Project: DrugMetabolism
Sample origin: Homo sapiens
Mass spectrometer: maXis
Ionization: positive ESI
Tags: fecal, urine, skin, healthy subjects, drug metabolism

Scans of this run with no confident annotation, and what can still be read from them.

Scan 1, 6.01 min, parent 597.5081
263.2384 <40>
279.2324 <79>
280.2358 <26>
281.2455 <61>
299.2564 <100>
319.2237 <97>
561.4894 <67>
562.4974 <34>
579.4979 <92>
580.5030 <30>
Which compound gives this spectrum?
Best ion formula, uncertain: C36H69O6+.
Assigned peaks: 279.2324 C18H31O2+ | 281.2455 C18H33O2+ | 299.2564 C18H35O3+ | 319.2237 C20H31O3+ | 579.4979 C36H67O5+

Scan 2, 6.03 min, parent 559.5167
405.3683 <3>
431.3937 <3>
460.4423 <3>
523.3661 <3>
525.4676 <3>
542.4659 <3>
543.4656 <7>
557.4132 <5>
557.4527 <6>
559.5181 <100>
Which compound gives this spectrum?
Ion formula C34H68N2NaO2+; adduct and structure open. This ion alone may not settle the call.

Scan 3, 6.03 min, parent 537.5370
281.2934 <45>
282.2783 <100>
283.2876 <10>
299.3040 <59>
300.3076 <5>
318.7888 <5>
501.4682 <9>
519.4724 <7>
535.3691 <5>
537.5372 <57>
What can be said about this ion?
[M+H]+ of C34H68N2O2; a weak lead is N-[2-(hexadecanoylamino)ethyl]hexadecanamide, CCCCCCCCCCCCCCCC(=O)NCCNC(=O)CCCCCCCCCCCCCCC or something close to it. Class: Fatty Acyls. This scan alone may not settle the call.
Chance of each structure for C34H68N2O2 [M+H]+: N-[2-(hexadecanoylamino)ethyl]hexadecanamide, CCCCCCCCCCCCCCCC(=O)NCCNC(=O)CCCCCCCCCCCCCCC: 63% | none of these: 37%
Assigned peaks: 281.2934 C18H37N2+ | 282.2783 C18H36NO+ | 299.3040 C18H39N2O+ | 537.5372 C34H69N2O2+ (precursor)

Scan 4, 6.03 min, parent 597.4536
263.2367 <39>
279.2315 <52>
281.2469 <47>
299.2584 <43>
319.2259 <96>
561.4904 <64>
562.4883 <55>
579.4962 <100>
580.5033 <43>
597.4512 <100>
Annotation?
Best ion formula, uncertain: C38H61O5+. This scan alone may not settle the call.
Chance of each structure for C38H60O5 [M+H]+: C=C(C)C1CCC2(C=O)CCC3(C)C(CCC4C5(C)CCC(OC(=O)CC(C)(C)CC(=O)OC)C(C)(C)C5CCC43C)C12: 12% | none of these: 88%
Assigned peaks: 263.2367 C18H31O+ | 279.2315 C18H31O2+ | 281.2469 C18H33O2+ | 299.2584 C18H35O3+ | 319.2259 C20H31O3+ | 597.4512 C38H61O5+ (precursor)

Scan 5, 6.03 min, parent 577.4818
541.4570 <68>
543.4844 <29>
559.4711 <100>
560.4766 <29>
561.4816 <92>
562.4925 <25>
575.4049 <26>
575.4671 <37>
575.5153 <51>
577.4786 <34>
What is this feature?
Best ion formula, uncertain: C36H65O5+.

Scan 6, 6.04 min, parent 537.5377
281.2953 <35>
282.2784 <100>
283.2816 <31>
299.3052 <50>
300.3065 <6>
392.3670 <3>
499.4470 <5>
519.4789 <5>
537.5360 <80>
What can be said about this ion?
[M+H]+ of C34H68N2O2; a weak lead is N-[2-(hexadecanoylamino)ethyl]hexadecanamide, CCCCCCCCCCCCCCCC(=O)NCCNC(=O)CCCCCCCCCCCCCCC or something close to it. Class: Fatty Acyls. This scan alone may not settle the call.
Chance of each structure for C34H68N2O2 [M+H]+: N-[2-(hexadecanoylamino)ethyl]hexadecanamide, CCCCCCCCCCCCCCCC(=O)NCCNC(=O)CCCCCCCCCCCCCCC: 62% | none of these: 38%
Assigned peaks: 281.2953 C18H37N2+ | 282.2784 C18H36NO+ | 299.3052 C18H39N2O+ | 537.5360 C34H69N2O2+ (precursor)

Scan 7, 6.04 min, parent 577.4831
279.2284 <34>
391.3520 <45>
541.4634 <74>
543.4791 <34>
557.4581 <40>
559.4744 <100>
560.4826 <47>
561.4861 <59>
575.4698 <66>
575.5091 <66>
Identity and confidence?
Best ion formula, uncertain: C36H65O5+. This scan alone may not settle the call.

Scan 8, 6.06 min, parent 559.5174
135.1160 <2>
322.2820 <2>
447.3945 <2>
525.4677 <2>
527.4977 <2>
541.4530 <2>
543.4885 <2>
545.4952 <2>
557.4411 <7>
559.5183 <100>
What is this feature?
Ion formula C34H68N2NaO2+; adduct and structure open. This ion alone may not settle the call.

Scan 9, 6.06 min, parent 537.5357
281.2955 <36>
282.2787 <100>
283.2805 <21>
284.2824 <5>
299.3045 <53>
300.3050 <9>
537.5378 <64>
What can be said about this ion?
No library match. Candidate ion formulas, none certain: C34H69N2O2+ (54% of fragment height).

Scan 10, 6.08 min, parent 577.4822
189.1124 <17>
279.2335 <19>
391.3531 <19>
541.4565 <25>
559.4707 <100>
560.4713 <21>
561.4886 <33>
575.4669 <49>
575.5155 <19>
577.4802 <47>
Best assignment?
Best ion formula, uncertain: C36H65O5+.

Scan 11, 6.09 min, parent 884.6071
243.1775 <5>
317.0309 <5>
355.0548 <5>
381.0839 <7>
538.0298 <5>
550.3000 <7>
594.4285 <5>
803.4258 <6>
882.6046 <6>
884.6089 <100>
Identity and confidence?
Best ion formula, uncertain: C46H87NNaO13+. This scan alone may not settle the call.

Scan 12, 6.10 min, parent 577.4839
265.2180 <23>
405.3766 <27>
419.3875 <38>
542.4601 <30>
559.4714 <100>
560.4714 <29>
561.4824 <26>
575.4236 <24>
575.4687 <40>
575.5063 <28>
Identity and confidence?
Best ion formula, uncertain: C36H65O5+. This scan alone may not settle the call.
Assigned peaks: 419.3875 C28H51O2+ | 559.4714 C36H63O4+

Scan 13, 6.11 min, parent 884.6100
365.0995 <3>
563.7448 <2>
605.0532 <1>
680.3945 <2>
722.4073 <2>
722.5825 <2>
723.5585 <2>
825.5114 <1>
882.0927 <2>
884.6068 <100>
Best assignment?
Best ion formula, uncertain: C46H87NNaO13+. This scan alone may not settle the call.

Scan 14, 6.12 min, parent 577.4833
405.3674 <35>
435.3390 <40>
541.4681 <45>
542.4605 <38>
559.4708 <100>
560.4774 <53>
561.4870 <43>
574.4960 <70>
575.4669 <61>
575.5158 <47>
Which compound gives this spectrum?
Best ion formula, uncertain: C36H65O5+. This scan alone may not settle the call.

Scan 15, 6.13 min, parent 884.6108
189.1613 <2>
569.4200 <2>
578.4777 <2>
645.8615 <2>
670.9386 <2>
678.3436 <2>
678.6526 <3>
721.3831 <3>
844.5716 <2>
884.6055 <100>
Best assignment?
Best ion formula, uncertain: C46H87NNaO13+. This scan alone may not settle the call.
